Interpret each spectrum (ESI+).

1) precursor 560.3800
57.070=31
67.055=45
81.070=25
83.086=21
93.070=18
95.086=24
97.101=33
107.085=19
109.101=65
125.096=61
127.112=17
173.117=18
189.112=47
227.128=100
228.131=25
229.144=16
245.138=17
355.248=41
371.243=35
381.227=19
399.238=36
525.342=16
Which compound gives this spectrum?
Ion formula probably C29H54NO9+. It comes off at 329 s.
Peaks:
m/z 57.070 C4H9+
m/z 67.055 C5H7+
m/z 81.070 C6H9+
m/z 83.086 C6H11+
m/z 93.070 C7H9+
m/z 95.086 C7H11+
m/z 97.101 C7H13+
m/z 107.085 C8H11+
m/z 109.101 C8H13+
m/z 125.096 C8H13O+
m/z 127.112 C8H15O+
m/z 173.117 C9H17O3+
m/z 189.112 C9H17O4+
m/z 227.128 C12H19O4+
m/z 229.144 C12H21O4+
m/z 245.138 C12H21O5+
m/z 355.248 C20H35O5+
m/z 371.243 C20H35O6+
m/z 399.238 C21H35O7+
m/z 525.342 C29H49O8+ loss of H2O + NH3

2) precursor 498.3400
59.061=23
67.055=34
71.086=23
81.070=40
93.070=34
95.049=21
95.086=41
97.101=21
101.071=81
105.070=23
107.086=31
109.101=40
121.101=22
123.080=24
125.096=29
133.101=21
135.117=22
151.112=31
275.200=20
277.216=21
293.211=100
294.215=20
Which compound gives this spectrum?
By mass alone: 135.117 C10H15+, 133.101 C10H13+, 121.101 C9H13+, 109.101 C8H13+, 107.086 C8H11+, 105.070 C8H9+, 101.071 C4H9N2O+, 97.101 C7H13+, 95.086 C7H11+, 93.070 C7H9+, 81.070 C6H9+, 71.086 C5H11+, 67.055 C5H7+, 59.061 C2H7N2+. It comes off at 317 s.

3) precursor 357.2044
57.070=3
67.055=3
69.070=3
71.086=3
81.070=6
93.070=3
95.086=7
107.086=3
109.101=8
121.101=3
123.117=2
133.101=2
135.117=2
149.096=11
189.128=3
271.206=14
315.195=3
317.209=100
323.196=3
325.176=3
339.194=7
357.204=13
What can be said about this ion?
Ion C20H30NaO4+, likely [M+Na]+ of C20H30O4; structure open. It comes off at 317 s.
Peaks:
m/z 81.070 C6H9+
m/z 95.086 C7H11+
m/z 109.101 C8H13+
m/z 149.096 C10H13O+
m/z 271.206 C19H27O+ loss of CH3NaO3
m/z 339.194 C20H28NaO3+ loss of H2O
m/z 357.204 C20H30NaO4+ precursor

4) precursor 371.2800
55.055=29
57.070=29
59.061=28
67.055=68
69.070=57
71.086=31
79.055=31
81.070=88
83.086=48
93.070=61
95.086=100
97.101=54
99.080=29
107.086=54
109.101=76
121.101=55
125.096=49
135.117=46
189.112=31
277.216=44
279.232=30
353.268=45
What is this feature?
Ion formula C21H39O5+; adduct and structure open. It comes off at 315 s.
Peaks:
m/z 55.055 C4H7+
m/z 57.070 C4H9+
m/z 67.055 C5H7+
m/z 69.070 C5H9+
m/z 71.086 C5H11+
m/z 79.055 C6H7+
m/z 81.070 C6H9+
m/z 83.086 C6H11+
m/z 93.070 C7H9+
m/z 95.086 C7H11+
m/z 97.101 C7H13+
m/z 99.080 C6H11O+
m/z 107.086 C8H11+
m/z 109.101 C8H13+
m/z 121.101 C9H13+
m/z 125.096 C8H13O+
m/z 135.117 C10H15+
m/z 189.112 C9H17O4+
m/z 277.216 C18H29O2+ loss of C3H10O3
m/z 279.232 C18H31O2+ loss of C3H8O3
m/z 353.268 C21H37O4+ loss of H2O

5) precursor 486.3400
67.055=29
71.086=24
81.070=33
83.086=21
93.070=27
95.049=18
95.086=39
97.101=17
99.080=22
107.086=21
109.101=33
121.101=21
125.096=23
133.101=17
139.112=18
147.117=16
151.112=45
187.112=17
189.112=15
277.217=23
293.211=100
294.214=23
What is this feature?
Tentative formulas, best first: C26H48NO7+ (score 0.13, explains 95%). By mass alone: 147.117 C11H15+, 133.101 C10H13+, 121.101 C9H13+, 109.101 C8H13+, 107.086 C8H11+, 97.101 C7H13+, 95.086 C7H11+, 93.070 C7H9+, 83.086 C6H11+, 81.070 C6H9+, 71.086 C5H11+, 67.055 C5H7+. It comes off at 315 s.

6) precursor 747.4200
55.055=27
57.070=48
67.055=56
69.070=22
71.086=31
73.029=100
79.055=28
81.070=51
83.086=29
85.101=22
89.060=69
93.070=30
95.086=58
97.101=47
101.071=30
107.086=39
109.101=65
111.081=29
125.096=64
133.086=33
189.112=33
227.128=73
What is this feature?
By mass alone: 109.101 C8H13+, 107.086 C8H11+, 101.071 C4H9N2O+, 97.101 C7H13+, 95.086 C7H11+, 93.070 C7H9+, 89.060 C4H9O2+, 85.101 C6H13+, 83.086 C6H11+, 81.070 C6H9+, 79.055 C6H7+, 73.029 C3H5O2+, 71.086 C5H11+, 69.070 C5H9+, 67.055 C5H7+, 57.070 C4H9+, 55.055 C4H7+. It comes off at 327 s.

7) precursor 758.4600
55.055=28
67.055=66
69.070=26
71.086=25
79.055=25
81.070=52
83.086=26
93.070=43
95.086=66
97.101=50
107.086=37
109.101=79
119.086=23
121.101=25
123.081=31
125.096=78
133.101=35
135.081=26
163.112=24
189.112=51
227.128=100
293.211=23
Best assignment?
Tentative formulas, best first: C39H69NO11P+ (score 0.15, explains 100%). By mass alone: 133.101 C10H13+, 121.101 C9H13+, 119.086 C9H11+, 109.101 C8H13+, 107.086 C8H11+, 97.101 C7H13+, 95.086 C7H11+, 93.070 C7H9+, 83.086 C6H11+, 81.070 C6H9+, 79.055 C6H7+, 71.086 C5H11+, 69.070 C5H9+, 67.055 C5H7+, 55.055 C4H7+. It comes off at 318 s.

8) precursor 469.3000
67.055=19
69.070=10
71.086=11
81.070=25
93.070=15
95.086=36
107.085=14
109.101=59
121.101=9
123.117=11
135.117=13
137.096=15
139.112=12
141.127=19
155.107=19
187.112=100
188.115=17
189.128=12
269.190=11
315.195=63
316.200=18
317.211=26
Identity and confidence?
By mass alone: 135.117 C10H15+, 123.117 C9H15+, 121.101 C9H13+, 109.101 C8H13+, 107.085 C8H11+, 95.086 C7H11+, 93.070 C7H9+, 81.070 C6H9+, 71.086 C5H11+, 69.070 C5H9+, 67.055 C5H7+. It comes off at 337 s.

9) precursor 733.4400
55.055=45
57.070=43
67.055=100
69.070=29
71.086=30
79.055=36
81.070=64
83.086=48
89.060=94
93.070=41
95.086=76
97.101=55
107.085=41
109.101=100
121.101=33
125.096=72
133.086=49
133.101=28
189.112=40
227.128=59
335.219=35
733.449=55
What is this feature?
By mass alone: 133.101 C10H13+, 121.101 C9H13+, 109.101 C8H13+, 107.085 C8H11+, 97.101 C7H13+, 95.086 C7H11+, 93.070 C7H9+, 89.060 C4H9O2+, 83.086 C6H11+, 81.070 C6H9+, 79.055 C6H7+, 71.086 C5H11+, 69.070 C5H9+, 67.055 C5H7+, 57.070 C4H9+, 55.055 C4H7+. It comes off at 326 s.

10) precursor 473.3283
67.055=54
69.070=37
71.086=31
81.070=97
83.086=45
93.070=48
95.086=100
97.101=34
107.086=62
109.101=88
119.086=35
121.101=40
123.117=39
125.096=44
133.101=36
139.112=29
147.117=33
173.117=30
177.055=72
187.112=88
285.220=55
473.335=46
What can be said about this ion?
Tentative formulas, best first: C29H45O5+ (score 0.22, explains 100%). By mass alone: 147.117 C11H15+, 133.101 C10H13+, 123.117 C9H15+, 121.101 C9H13+, 119.086 C9H11+, 109.101 C8H13+, 107.086 C8H11+, 97.101 C7H13+, 95.086 C7H11+, 93.070 C7H9+, 83.086 C6H11+, 81.070 C6H9+, 71.086 C5H11+, 69.070 C5H9+, 67.055 C5H7+. It comes off at 327 s.

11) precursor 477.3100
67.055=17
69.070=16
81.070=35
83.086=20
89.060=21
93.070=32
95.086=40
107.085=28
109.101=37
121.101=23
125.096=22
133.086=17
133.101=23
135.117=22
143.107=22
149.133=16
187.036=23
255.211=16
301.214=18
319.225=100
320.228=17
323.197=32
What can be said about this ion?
By mass alone: 149.133 C11H17+, 143.107 C8H15O2+, 135.117 C10H15+, 133.101 C10H13+, 121.101 C9H13+, 109.101 C8H13+, 107.085 C8H11+, 95.086 C7H11+, 93.070 C7H9+, 89.060 C4H9O2+, 83.086 C6H11+, 81.070 C6H9+, 69.070 C5H9+, 67.055 C5H7+. It comes off at 336 s.

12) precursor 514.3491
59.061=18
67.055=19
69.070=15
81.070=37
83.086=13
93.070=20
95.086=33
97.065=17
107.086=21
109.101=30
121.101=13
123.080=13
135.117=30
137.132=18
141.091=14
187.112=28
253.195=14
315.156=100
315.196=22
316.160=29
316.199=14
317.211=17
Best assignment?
By mass alone: 137.132 C10H17+, 135.117 C10H15+, 121.101 C9H13+, 109.101 C8H13+, 107.086 C8H11+, 95.086 C7H11+, 93.070 C7H9+, 83.086 C6H11+, 81.070 C6H9+, 69.070 C5H9+, 67.055 C5H7+, 59.061 C2H7N2+. It comes off at 338 s.

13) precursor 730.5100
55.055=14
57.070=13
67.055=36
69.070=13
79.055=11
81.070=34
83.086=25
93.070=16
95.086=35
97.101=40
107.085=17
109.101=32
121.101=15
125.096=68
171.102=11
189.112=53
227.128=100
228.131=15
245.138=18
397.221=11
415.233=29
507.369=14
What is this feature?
Ion formula probably C39H72NO11+. It comes off at 333 s.
Peaks:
m/z 55.055 C4H7+
m/z 57.070 C4H9+
m/z 67.055 C5H7+
m/z 69.070 C5H9+
m/z 79.055 C6H7+
m/z 81.070 C6H9+
m/z 83.086 C6H11+
m/z 93.070 C7H9+
m/z 95.086 C7H11+
m/z 97.101 C7H13+
m/z 107.085 C8H11+
m/z 109.101 C8H13+
m/z 121.101 C9H13+
m/z 125.096 C8H13O+
m/z 171.102 C9H15O3+
m/z 189.112 C9H17O4+
m/z 227.128 C12H19O4+
m/z 245.138 C12H21O5+
m/z 397.221 C21H33O7+
m/z 415.233 C21H35O8+
m/z 507.369 C30H51O6+

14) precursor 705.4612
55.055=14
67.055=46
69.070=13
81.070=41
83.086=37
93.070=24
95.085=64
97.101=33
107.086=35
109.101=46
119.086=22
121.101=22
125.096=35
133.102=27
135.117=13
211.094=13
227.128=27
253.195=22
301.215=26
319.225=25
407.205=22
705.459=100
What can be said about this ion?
Tentative formulas, best first: C39H66N2O7P+ (score 0.10, explains 100%). By mass alone: 135.117 C10H15+, 133.102 C10H13+, 121.101 C9H13+, 119.086 C9H11+, 109.101 C8H13+, 107.086 C8H11+, 97.101 C7H13+, 95.085 C7H11+, 93.070 C7H9+, 83.086 C6H11+, 81.070 C6H9+, 69.070 C5H9+, 67.055 C5H7+, 55.055 C4H7+. It comes off at 337 s.

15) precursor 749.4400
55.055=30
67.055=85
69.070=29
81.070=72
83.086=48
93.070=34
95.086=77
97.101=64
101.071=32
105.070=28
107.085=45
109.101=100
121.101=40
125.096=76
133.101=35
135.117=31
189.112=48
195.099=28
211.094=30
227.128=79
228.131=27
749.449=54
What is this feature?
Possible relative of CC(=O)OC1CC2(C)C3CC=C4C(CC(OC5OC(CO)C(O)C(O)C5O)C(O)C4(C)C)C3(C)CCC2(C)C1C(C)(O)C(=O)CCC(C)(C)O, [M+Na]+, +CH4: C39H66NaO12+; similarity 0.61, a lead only. By mass alone: 135.117 C10H15+, 133.101 C10H13+, 121.101 C9H13+, 109.101 C8H13+, 107.085 C8H11+, 105.070 C8H9+, 101.071 C4H9N2O+, 97.101 C7H13+, 95.086 C7H11+, 93.070 C7H9+, 83.086 C6H11+, 81.070 C6H9+, 69.070 C5H9+, 67.055 C5H7+, 55.055 C4H7+. It comes off at 325 s.

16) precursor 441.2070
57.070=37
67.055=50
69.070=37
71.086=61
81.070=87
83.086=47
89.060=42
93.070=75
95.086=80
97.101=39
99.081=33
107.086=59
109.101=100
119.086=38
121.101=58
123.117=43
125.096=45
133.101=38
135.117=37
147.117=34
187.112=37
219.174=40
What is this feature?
Tentative formulas, best first: C17H33N2O11+ (score 0.09, explains 100%). By mass alone: 147.117 C11H15+, 135.117 C10H15+, 133.101 C10H13+, 123.117 C9H15+, 121.101 C9H13+, 119.086 C9H11+, 109.101 C8H13+, 107.086 C8H11+, 97.101 C7H13+, 95.086 C7H11+, 93.070 C7H9+, 89.060 C4H9O2+, 83.086 C6H11+, 81.070 C6H9+, 71.086 C5H11+, 69.070 C5H9+, 67.055 C5H7+, 57.070 C4H9+. It comes off at 336 s.

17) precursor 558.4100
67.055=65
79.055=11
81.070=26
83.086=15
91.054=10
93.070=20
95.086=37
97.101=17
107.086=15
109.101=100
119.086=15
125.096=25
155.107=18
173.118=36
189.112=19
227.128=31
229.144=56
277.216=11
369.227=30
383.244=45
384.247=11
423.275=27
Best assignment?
By mass alone: 119.086 C9H11+, 109.101 C8H13+, 107.086 C8H11+, 97.101 C7H13+, 95.086 C7H11+, 93.070 C7H9+, 91.054 C7H7+, 83.086 C6H11+, 81.070 C6H9+, 79.055 C6H7+, 67.055 C5H7+. It comes off at 318 s.

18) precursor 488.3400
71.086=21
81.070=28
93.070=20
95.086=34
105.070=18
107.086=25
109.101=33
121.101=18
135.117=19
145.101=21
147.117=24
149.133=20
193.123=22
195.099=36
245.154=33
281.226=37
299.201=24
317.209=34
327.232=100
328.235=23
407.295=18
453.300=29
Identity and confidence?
By mass alone: 149.133 C11H17+, 147.117 C11H15+, 145.101 C11H13+, 135.117 C10H15+, 121.101 C9H13+, 109.101 C8H13+, 107.086 C8H11+, 105.070 C8H9+, 95.086 C7H11+, 93.070 C7H9+, 81.070 C6H9+, 71.086 C5H11+. It comes off at 327 s.

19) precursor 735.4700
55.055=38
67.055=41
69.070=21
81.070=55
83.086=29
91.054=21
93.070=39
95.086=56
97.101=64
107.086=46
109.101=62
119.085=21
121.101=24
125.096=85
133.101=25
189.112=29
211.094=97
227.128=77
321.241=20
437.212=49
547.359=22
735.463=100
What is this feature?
Ion formula probably C39H68NaO11+. It comes off at 332 s.
Peaks:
m/z 55.055 C4H7+
m/z 67.055 C5H7+
m/z 69.070 C5H9+
m/z 81.070 C6H9+
m/z 83.086 C6H11+
m/z 91.054 C7H7+
m/z 93.070 C7H9+
m/z 95.086 C7H11+
m/z 97.101 C7H13+
m/z 107.086 C8H11+
m/z 109.101 C8H13+
m/z 119.085 C9H11+
m/z 121.101 C9H13+
m/z 125.096 C8H13O+
m/z 133.101 C10H13+
m/z 189.112 C9H17O4+
m/z 211.094 C9H16NaO4+
m/z 227.128 C12H19O4+
m/z 437.212 C21H34NaO8+
m/z 547.359 C30H52NaO7+
m/z 735.463 C39H68NaO11+ precursor

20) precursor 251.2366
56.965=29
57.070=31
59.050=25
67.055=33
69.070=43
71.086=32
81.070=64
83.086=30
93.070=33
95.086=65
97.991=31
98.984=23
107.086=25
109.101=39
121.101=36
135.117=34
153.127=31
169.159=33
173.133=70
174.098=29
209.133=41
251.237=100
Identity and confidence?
Ion formula C17H31O+; adduct and structure open. It comes off at 324 s.
Peaks:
m/z 57.070 C4H9+
m/z 59.050 C3H7O+
m/z 67.055 C5H7+
m/z 69.070 C5H9+
m/z 71.086 C5H11+
m/z 81.070 C6H9+
m/z 83.086 C6H11+
m/z 93.070 C7H9+
m/z 95.086 C7H11+
m/z 107.086 C8H11+
m/z 109.101 C8H13+
m/z 121.101 C9H13+
m/z 135.117 C10H15+
m/z 153.127 C10H17O+ loss of C7H14
m/z 169.159 C11H21O+ loss of C6H10
m/z 251.237 C17H31O+ precursor

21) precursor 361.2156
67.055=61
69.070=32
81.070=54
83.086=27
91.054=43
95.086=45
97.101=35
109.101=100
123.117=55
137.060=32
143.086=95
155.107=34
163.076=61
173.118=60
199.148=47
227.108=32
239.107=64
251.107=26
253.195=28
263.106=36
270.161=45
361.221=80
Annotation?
Tentative formulas, best first: C25H29O2+ (score 0.69, explains 94%); C17H33N2O4S+ (score 0.16, explains 91%). If C25H29O2+: peaks explained: 263.106 C18H15O2+, 253.195 C19H25+, 251.107 C17H15O2+, 239.107 C16H15O2+, 227.108 C15H15O2+, 199.148 C15H19+, 163.076 C10H11O2+, 155.107 C9H15O2+, 143.086 C11H11+, 137.060 C8H9O2+, 123.117 C9H15+, 109.101 C8H13+, 97.101 C7H13+, 95.086 C7H11+, 91.054 C7H7+, 83.086 C6H11+, 81.070 C6H9+, 69.070 C5H9+, 67.055 C5H7+. It comes off at 319 s.

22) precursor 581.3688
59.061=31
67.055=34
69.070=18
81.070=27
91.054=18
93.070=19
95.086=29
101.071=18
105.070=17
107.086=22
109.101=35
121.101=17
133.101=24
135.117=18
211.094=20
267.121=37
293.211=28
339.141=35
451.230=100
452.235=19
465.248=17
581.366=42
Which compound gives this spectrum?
Ion formula probably C30H54NaO9+. Another ion of the same compound would help confirm this. It comes off at 326 s.
Peaks:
m/z 67.055 C5H7+
m/z 69.070 C5H9+
m/z 81.070 C6H9+
m/z 91.054 C7H7+
m/z 93.070 C7H9+
m/z 95.086 C7H11+
m/z 105.070 C8H9+
m/z 107.086 C8H11+
m/z 109.101 C8H13+
m/z 121.101 C9H13+
m/z 133.101 C10H13+
m/z 135.117 C10H15+
m/z 211.094 C9H16NaO4+
m/z 267.121 C12H20NaO5+
m/z 339.141 C15H24NaO7+
m/z 451.230 C22H36NaO8+
m/z 465.248 C23H38NaO8+
m/z 581.366 C30H54NaO9+ precursor

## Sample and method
Instrument: Q Exactive
Preparation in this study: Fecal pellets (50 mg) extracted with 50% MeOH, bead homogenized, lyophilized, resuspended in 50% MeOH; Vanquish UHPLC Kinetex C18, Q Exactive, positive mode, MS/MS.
Material: bedding
Run type: medium control
Title: ONR RatStudy
